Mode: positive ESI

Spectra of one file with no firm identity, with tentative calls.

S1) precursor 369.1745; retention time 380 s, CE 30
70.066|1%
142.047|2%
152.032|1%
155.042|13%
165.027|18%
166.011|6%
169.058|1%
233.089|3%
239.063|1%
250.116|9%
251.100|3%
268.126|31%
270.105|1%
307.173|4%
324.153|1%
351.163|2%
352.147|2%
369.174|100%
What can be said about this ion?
Likely formula C14H26N4O6 ([M+Na]+, ion C14H26N4NaO6+).
Peaks:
  369.174 = precursor
  352.147 = C14H23N3NaO6+ (loss of NH3)
  351.163 = C14H24N4NaO5+ (loss of H2O)
  268.126 = C10H19N3NaO4+ (loss of C4H7NO2)
  250.116 = C10H17N3NaO3+ (loss of C4H9NO3)
  166.011 = C5H5NNaO4+
  165.027 = C5H6N2NaO3+
  155.042 = C4H8N2NaO3+
  142.047 = C4H9NNaO3+
  70.066 = C4H8N+

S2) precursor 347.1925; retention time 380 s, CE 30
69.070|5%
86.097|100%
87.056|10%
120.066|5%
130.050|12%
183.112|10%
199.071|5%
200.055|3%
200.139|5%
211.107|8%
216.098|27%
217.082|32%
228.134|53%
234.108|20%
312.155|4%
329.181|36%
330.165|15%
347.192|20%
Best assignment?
[M+H]+ of C14H26N4O6; a weak lead is Ile-Asn-Thr, CCC(C)C(N)C(=O)NC(CC(N)=O)C(=O)NC(C(=O)O)C(C)O or something close to it. Class: Polypeptides.
Peaks:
  347.192 = precursor
  234.108 = C8H16N3O5+ (loss of C6H11NO)
  228.134 = C10H18N3O3+ (loss of C4H9NO3)
  217.082 = C8H13N2O5+ (loss of C6H14N2O)
  216.098 = C8H14N3O4+ (loss of C6H13NO2)
  211.107 = C10H15N2O3+ (loss of C4H12N2O3)
  200.139 = C9H18N3O2+ (loss of C5H9NO4)
  199.071 = C8H11N2O4+ (loss of C6H16N2O2)
  183.112 = C9H15N2O2+ (loss of C5H12N2O4)
  130.050 = C5H8NO3+
  120.066 = C4H10NO3+
  87.056 = C3H7N2O+
  86.097 = C5H12N+
  69.070 = C5H9+
Structure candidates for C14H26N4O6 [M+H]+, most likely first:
  Ile-Asn-Thr, CCC(C)C(N)C(=O)NC(CC(N)=O)C(=O)NC(C(=O)O)C(C)O, p=0.42
  Leu-Asn-Thr, CC(C)CC(N)C(=O)NC(CC(N)=O)C(=O)NC(C(=O)O)C(C)O, p=0.07
  none of these, p=0.51

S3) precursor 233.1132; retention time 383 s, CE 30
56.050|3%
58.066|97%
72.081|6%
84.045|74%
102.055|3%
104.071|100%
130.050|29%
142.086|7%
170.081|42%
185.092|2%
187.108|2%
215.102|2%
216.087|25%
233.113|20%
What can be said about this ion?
[M+H]+ of C9H16N2O5, probably gamma-Glutamyl-2-aminobutyric acid, CCC(NC(=O)CCC(N)C(=O)O)C(=O)O. Class: Carboxylic acids and derivatives.
Peaks:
  233.113 = precursor
  216.087 = C9H14NO5+ (loss of NH3)
  170.081 = C8H12NO3+ (loss of CH5NO2)
  142.086 = C7H12NO2+ (loss of C2H5NO3)
  130.050 = C5H8NO3+ (loss of C4H9NO2)
  104.071 = C4H10NO2+ (loss of C5H7NO3)
  84.045 = C4H6NO+ (loss of C5H11NO4)
  72.081 = C4H10N+ (loss of C5H7NO5)
  58.066 = C3H8N+ (loss of C6H9NO5)
Structure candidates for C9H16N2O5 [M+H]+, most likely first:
  gamma-Glutamyl-2-aminobutyric acid, CCC(NC(=O)CCC(N)C(=O)O)C(=O)O, p=0.83
  none of these, p=0.17

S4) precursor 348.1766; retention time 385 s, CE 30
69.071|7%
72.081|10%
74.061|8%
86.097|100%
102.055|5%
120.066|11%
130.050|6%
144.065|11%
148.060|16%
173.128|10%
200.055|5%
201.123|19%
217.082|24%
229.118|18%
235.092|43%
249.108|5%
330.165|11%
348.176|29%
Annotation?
[M+H]+ of C14H25N3O7; a weak lead is Ile-Asp-Thr, CCC(C)C(N)C(=O)NC(CC(=O)O)C(=O)NC(C(=O)O)C(C)O or something close to it. Class: Polypeptides.
Peaks:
  348.176 = precursor
  330.165 = C14H24N3O6+ (loss of H2O)
  249.108 = C9H17N2O6+ (loss of C5H9NO)
  235.092 = C8H15N2O6+ (loss of C6H11NO)
  229.118 = C10H17N2O4+ (loss of C4H9NO3)
  217.082 = C8H13N2O5+ (loss of C6H13NO2)
  201.123 = C9H17N2O3+ (loss of C5H9NO4)
  200.055 = C8H10NO5+ (loss of C6H16N2O2)
  173.128 = C8H17N2O2+ (loss of C6H9NO5)
  148.060 = C5H10NO4+
  144.065 = C6H10NO3+
  130.050 = C5H8NO3+
  120.066 = C4H10NO3+
  102.055 = C4H8NO2+
  86.097 = C5H12N+
  74.061 = C3H8NO+
  72.081 = C4H10N+
  69.071 = C5H9+
Structure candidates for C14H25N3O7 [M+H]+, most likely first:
  Ile-Asp-Thr, CCC(C)C(N)C(=O)NC(CC(=O)O)C(=O)NC(C(=O)O)C(C)O, p=0.35
  Leu-Asp-Thr, CC(C)CC(N)C(=O)NC(CC(=O)O)C(=O)NC(C(=O)O)C(C)O, p=0.05
  none of these, p=0.60

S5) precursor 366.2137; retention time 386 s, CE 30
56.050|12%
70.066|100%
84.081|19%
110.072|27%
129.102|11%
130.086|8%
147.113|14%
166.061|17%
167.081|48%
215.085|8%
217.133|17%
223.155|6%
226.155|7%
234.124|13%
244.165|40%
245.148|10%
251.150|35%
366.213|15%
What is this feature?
Best ion formula, uncertain: C17H28N5O4+.
Peaks:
  366.213 = precursor
  251.150 = C12H19N4O2+ (loss of C5H9NO2)
  244.165 = C11H22N3O3+ (loss of C6H6N2O)
  234.124 = C12H16N3O2+ (loss of C5H12N2O2)
  226.155 = C11H20N3O2+ (loss of C6H8N2O2)
  223.155 = C11H19N4O+ (loss of C6H9NO3)
  217.133 = C13H17N2O+ (loss of C4H11N3O3)
  167.081 = C8H11N2O2+ (loss of C9H17N3O2)
  166.061 = C7H8N3O2+
  147.113 = C6H15N2O2+
  130.086 = C6H12NO2+
  129.102 = C6H13N2O+
  110.072 = C5H8N3+
  84.081 = C5H10N+
  70.066 = C4H8N+
  56.050 = C3H6N+
Structure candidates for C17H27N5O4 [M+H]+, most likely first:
  CC(C)CC(NC(=O)C(Cc1cnc[nH]1)NC(=O)C1CCCN1)C(=O)O, p=0.21
  CCC(C)C(N)C(=O)NC(Cc1cnc[nH]1)C(=O)N1CCCC1C(=O)O, p=0.10
  CC(C)CC(NC(=O)C1CCCN1C(=O)C(N)Cc1cnc[nH]1)C(=O)O, p=0.06
  CCC(C)C(NC(=O)C(Cc1cnc[nH]1)NC(=O)C1CCCN1)C(=O)O, p=0.06
  CCC(C)C(NC(=O)C1CCCN1C(=O)C(N)Cc1cnc[nH]1)C(=O)O, p=0.03
  none of these, p=0.54

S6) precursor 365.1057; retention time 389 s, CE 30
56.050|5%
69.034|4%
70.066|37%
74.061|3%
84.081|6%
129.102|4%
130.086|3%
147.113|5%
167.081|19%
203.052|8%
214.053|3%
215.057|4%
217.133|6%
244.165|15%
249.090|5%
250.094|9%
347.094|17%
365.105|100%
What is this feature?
Mass differences fit H2O to 347.094, C6H10O5 to 203.052. Small ions: 167.081 C8H11N2O2+, 147.113 C6H15N2O2+, 130.086 C6H12NO2+, 129.102 C6H13N2O+, 84.081 C5H10N+. No confident formula. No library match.

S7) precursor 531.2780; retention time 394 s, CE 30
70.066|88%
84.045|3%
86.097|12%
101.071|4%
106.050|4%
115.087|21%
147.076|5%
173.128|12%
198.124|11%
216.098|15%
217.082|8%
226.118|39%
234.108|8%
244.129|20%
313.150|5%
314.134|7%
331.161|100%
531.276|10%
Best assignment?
Best ion formula, uncertain: C22H39N6O9+. The call may need more than this one scan.
Peaks:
  531.276 = precursor
  331.161 = C13H23N4O6+
  314.134 = C13H20N3O6+
  313.150 = C12H25O9+
  244.129 = C10H18N3O4+
  234.108 = C8H16N3O5+
  226.118 = C10H16N3O3+
  217.082 = C8H13N2O5+
  216.098 = C8H14N3O4+
  198.124 = C9H16N3O2+
  173.128 = C8H17N2O2+
  147.076 = C5H11N2O3+
  115.087 = C5H11N2O+
  86.097 = C5H12N+
  70.066 = C4H8N+

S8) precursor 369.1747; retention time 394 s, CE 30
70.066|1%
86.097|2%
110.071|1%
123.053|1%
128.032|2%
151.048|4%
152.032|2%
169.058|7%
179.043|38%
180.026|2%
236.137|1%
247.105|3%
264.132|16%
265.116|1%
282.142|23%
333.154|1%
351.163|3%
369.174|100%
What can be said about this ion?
Best ion formula, uncertain: C14H26N4NaO6+.
Peaks:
  369.174 = precursor
  282.142 = C11H21N3NaO4+ (loss of C3H5NO2)
  264.132 = C11H19N3NaO3+ (loss of C3H7NO3)
  247.105 = C11H16N2NaO3+ (loss of C3H10N2O3)
  180.026 = C6H7NNaO4+ (loss of C8H19N3O2)
  179.043 = C6H8N2NaO3+ (loss of C8H18N2O3)
  169.058 = C5H10N2NaO3+
  152.032 = C5H7NNaO3+
  151.048 = C5H8N2NaO2+
  128.032 = C3H7NNaO3+
  86.097 = C5H12N+
